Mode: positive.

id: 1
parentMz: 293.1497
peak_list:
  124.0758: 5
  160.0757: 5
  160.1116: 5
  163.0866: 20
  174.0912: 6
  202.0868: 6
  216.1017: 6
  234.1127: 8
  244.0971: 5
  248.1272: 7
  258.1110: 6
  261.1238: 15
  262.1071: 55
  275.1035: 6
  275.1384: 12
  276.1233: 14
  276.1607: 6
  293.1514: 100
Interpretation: Neutral losses: NH3 to 276.1233, CH5N to 262.1071, CH4O to 261.1238, C3H9NO2 to 202.0868. C15H21N2O4+; most likely C15H20N2O4 as [M+H]+. No structure assigned. RT = 4.2 min

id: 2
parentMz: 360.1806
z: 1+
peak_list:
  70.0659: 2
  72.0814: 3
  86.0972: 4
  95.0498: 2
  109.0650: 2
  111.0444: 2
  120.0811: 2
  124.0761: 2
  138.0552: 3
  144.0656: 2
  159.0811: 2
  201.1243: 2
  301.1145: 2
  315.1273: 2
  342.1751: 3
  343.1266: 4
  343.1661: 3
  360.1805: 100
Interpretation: Fragment formulas: 138.0552 C7H8NO2+, 120.0811 C8H10N+, 109.0650 C7H9O+, 86.0972 C5H12N+, 72.0814 C4H10N+, 70.0659 C4H8N+. Ion formula probably C20H26NO5+. Confidence 0.84. RT = 4.2 min

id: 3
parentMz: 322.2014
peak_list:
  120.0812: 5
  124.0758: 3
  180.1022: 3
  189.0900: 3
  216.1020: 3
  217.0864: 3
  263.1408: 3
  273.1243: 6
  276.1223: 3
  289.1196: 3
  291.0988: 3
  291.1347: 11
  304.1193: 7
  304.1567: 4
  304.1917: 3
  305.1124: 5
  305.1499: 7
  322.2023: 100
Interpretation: Neutral losses: H2O to 304.1917. Main product ions: 304.1917 C18H26NO3+, 180.1022 C10H14NO2+. Ion formula probably C18H28NO4+. RT = 4.3 min

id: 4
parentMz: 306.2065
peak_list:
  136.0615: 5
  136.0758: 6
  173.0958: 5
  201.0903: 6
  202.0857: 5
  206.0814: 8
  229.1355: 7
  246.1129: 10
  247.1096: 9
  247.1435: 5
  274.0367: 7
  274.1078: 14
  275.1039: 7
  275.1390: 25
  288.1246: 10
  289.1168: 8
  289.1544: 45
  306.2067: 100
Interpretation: Ion formula probably C18H28NO3+. This spectrum alone may not be enough to confirm it. RT = 4.4 min

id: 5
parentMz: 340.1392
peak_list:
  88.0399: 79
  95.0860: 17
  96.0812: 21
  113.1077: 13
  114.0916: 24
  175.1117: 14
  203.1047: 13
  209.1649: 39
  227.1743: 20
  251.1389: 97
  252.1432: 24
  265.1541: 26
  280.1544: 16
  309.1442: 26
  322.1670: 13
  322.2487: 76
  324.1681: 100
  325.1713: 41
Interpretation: Composition C16H22NO7+; not identified further. This scan alone may not settle the call. RT = 4.3 min

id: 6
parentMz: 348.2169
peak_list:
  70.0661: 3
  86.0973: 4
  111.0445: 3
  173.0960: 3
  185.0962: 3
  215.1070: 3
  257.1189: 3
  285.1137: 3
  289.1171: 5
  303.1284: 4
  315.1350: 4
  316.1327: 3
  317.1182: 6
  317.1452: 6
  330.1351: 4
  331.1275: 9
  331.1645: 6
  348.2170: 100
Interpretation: Ion formula probably C20H30NO4+. RT = 4.3 min

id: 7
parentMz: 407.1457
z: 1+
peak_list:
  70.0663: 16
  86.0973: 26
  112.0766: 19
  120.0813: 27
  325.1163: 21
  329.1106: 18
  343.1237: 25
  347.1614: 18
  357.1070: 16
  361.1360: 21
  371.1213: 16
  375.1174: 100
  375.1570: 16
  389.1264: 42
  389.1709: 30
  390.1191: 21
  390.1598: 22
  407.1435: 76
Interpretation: Neutral losses: NH3 to 390.1191. Fragments with one fitting formula: 120.0813 C8H10N+, 112.0766 C6H10NO+, 86.0973 C5H12N+. Commonly read as 120.0813 (phenylalanine immonium), 86.0973 (leucine or isoleucine immonium), though other structures fit. RT = 4.3 min

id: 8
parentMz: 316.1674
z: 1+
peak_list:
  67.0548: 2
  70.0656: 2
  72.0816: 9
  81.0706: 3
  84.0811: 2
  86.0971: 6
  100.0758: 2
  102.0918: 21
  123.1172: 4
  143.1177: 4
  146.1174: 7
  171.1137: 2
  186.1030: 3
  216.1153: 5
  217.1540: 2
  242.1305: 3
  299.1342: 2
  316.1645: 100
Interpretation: Fragments with one fitting formula: 171.1137 C8H15N2O2+, 123.1172 C9H15+, 102.0918 C5H12NO+, 100.0758 C5H10NO+, 86.0971 C5H12N+, 84.0811 C5H10N+, 81.0706 C6H9+, 72.0816 C4H10N+. Commonly read as 86.0971 (leucine or isoleucine immonium), though other structures fit. RT = 4.3 min

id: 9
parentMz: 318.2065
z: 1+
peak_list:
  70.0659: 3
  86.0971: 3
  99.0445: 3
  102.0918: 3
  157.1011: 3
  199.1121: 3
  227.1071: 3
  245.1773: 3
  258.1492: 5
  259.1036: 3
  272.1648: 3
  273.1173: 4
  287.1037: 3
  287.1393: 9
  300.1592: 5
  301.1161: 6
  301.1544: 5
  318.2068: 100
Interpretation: Neutral losses: C2H6O to 272.1648. Peaks explained: 258.1492 C16H20NO2+, 157.1011 C12H13+. Ion formula probably C19H28NO3+. Confidence 0.87. RT = 4.3 min

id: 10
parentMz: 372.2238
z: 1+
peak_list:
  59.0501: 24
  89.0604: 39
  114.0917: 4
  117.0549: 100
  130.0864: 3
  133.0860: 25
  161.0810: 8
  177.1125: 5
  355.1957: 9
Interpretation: [M+NH4]+ of C15H30O9, probably COC(=O)COCCOCCOCCOCCOCCOCCO. Confidence 0.71. RT = 4.3 min.
Chance of each structure for C15H30O9 [M+NH4]+: COC(=O)COCCOCCOCCOCCOCCOCCO: 0.71 | O=C(O)CCOCCOCCOCCOCCOCCOCCO: 0.05 | none of these: 0.24

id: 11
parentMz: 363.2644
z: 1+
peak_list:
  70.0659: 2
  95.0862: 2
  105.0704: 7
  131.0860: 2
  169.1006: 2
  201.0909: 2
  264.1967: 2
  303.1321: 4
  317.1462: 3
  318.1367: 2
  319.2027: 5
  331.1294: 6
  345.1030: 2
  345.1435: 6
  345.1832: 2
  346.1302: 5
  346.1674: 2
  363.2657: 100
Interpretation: Fragments with one fitting formula: 131.0860 C10H11+, 105.0704 C8H9+, 95.0862 C7H11+, 70.0659 C4H8N+. Commonly read as 70.0659 (proline immonium), though other structures fit. RT = 4.2 min

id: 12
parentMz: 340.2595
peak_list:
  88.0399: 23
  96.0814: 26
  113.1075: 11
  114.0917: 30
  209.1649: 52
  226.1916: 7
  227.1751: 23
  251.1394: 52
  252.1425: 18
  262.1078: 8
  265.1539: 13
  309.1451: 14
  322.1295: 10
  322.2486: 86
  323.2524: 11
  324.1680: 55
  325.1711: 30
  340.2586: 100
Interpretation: Neutral losses: H2O to 322.2486. Ion formula probably C18H34N3O3+. This scan alone may not settle the call. RT = 4.2 min

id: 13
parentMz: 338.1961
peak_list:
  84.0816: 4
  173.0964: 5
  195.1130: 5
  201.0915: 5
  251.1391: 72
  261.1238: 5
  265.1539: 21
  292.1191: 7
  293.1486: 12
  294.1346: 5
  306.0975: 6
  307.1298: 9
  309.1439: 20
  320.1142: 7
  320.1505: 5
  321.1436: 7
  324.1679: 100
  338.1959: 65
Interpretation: Ion formula probably C18H28NO5+. Another ion of the same compound would help confirm this. Much of the strong signal is not assigned to this ion. RT = 4.3 min

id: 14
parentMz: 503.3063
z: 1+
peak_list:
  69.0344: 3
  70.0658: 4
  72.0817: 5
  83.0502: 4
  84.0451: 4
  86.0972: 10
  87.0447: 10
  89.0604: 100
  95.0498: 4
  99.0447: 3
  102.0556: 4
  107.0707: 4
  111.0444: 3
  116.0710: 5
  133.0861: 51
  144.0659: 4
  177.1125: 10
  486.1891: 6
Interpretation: Fragments with one fitting formula: 116.0710 C5H10NO2+, 89.0604 C4H9O2+, 87.0447 C4H7O2+, 86.0972 C5H12N+. Commonly read as 89.0604 (polyethylene glycol unit), though other structures fit. RT = 4.3 min

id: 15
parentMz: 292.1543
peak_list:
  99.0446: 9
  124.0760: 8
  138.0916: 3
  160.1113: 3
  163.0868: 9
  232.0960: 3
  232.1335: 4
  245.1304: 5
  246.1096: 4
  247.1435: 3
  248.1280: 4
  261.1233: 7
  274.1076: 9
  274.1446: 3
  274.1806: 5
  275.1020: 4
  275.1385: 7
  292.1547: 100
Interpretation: Neutral losses: H2O to 274.1446, C2H4O2 to 232.1335. Ion formula probably C16H22NO4+. This spectrum alone may not be enough to confirm it. Confidence 0.70. RT = 4.3 min

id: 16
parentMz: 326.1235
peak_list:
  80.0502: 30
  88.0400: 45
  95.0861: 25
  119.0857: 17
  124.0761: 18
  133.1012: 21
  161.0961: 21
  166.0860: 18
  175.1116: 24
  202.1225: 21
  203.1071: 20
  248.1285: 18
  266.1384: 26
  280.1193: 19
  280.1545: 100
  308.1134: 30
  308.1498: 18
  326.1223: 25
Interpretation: Neutral losses: H2O to 308.1134, CH2O2 to 280.1193. Fragments: 308.1134 C15H18NO6+, 88.0400 C3H6NO2+, 80.0502 C5H6N+. C15H20NO7+; most likely C15H19NO7 as [M+H]+. No structure assigned. Confidence 0.74. RT = 4.2 min.
Chance of each structure for C15H19NO7 [M+H]+: O=C(O)CCCC(NC(Cc1ccc(O)cc1)C(=O)O)C(=O)O: 0.12 | none of these: 0.88

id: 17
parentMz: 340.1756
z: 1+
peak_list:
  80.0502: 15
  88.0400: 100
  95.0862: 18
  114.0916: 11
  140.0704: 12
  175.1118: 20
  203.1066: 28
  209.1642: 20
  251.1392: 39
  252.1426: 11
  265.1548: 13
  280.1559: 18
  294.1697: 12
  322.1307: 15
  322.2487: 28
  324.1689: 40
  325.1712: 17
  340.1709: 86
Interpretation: Neutral losses: C2H4O2 to 280.1559. Fragments with one fitting formula: 114.0916 C6H12NO+, 95.0862 C7H11+, 88.0400 C3H6NO2+, 80.0502 C5H6N+. RT = 4.3 min

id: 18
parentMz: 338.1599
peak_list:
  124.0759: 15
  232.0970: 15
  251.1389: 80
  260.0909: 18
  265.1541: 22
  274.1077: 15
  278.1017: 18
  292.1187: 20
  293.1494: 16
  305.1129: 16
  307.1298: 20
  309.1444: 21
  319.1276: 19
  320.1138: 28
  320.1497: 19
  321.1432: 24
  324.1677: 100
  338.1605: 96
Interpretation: Neutral losses: H2O to 320.1497, C2H6O to 292.1187. Ion formula probably C17H24NO6+. RT = 4.2 min

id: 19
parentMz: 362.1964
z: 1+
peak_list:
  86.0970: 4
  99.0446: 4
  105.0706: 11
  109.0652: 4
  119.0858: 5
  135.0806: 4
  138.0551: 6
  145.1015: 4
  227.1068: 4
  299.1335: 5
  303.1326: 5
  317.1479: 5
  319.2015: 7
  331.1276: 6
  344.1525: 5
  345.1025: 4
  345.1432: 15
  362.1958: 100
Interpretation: Composition C20H28NO5+; not identified further. Confidence 0.96. RT = 4.2 min

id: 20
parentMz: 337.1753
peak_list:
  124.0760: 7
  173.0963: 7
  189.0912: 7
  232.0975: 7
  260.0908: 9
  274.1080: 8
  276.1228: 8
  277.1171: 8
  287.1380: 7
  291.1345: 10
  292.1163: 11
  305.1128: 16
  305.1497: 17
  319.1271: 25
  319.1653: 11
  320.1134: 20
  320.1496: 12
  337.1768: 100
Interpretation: Neutral losses: NH3 to 320.1496, H2O to 319.1653, CH4O to 305.1497, C2H6O to 291.1345. Ion formula probably C17H25N2O5+. This scan alone may not settle the call. Confidence 0.71. RT = 4.2 min

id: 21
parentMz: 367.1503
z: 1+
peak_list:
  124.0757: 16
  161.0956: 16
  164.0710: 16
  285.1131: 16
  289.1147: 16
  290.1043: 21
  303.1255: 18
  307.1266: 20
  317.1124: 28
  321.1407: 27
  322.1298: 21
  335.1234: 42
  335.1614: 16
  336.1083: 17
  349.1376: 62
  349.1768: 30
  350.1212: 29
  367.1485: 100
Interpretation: Neutral losses: CH5N to 336.1083, CH3NO to 322.1298, C8H13NO5 to 164.0710. Ion formula probably C17H23N2O7+. This scan alone may not settle the call. Confidence 0.80. RT = 4.2 min

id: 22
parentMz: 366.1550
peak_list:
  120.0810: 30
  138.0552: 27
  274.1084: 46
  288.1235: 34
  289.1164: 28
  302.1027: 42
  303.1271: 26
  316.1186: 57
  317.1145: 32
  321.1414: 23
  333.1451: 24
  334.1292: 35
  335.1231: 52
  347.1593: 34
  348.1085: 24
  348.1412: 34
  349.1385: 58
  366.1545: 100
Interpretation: Neutral losses: CH4O to 334.1292. Main product ions: 316.1186 C17H18NO5+, 274.1084 C15H16NO4+. C18H24NO7+; most likely C18H23NO7 as [M+H]+. No structure assigned. Confidence 0.72. RT = 4.3 min

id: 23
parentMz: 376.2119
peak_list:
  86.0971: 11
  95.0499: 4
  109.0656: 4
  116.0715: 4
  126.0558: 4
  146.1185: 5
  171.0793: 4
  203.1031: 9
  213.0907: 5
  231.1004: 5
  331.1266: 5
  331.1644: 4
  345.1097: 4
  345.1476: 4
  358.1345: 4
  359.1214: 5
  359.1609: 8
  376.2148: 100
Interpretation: Ion formula probably C21H30NO5+. Confidence 0.72. RT = 4.3 min

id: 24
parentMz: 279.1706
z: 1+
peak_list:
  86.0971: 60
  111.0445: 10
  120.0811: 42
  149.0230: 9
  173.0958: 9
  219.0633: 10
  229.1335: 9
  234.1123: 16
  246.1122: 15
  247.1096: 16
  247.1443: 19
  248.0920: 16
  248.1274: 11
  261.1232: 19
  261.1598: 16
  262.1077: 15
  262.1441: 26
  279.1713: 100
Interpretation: Neutral losses: NH3 to 262.1441, H2O to 261.1598, CH4O to 247.1443, C2H7N to 234.1123. Fragments: 262.1441 C15H20NO3+, 261.1598 C15H21N2O2+, 247.1443 C14H19N2O2+, 234.1123 C13H16NO3+, 120.0811 C8H10N+, 86.0971 C5H12N+. C15H23N2O3+; most likely C15H22N2O3 as [M+H]+. No structure assigned. Confidence 0.82. RT = 4.3 min.
Chance of each structure for C15H22N2O3 [M+H]+: tolycaine, CCN(CC)CC(=O)Nc1c(C)cccc1C(=O)OC: 0.09 | H-Leu-Phe-OH, CC(C)CC(N)C(=O)NC(Cc1ccccc1)C(=O)O: 0.07 | none of these: 0.84

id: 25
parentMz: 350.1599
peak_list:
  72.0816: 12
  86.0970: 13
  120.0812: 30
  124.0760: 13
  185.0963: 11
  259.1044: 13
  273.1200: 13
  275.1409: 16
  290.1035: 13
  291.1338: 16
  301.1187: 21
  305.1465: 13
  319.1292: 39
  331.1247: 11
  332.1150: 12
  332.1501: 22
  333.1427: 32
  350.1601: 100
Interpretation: Neutral losses: H2O to 332.1501. Ion formula probably C18H24NO6+. Confidence 0.89. RT = 4.3 min

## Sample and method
Listed for the study as a whole: Synechococcus, environmental samples
MS platform: Q Exactive
Method: Pos mode, MS2
Data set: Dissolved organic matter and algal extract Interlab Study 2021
Keywords: Marine water, Phytoplankton
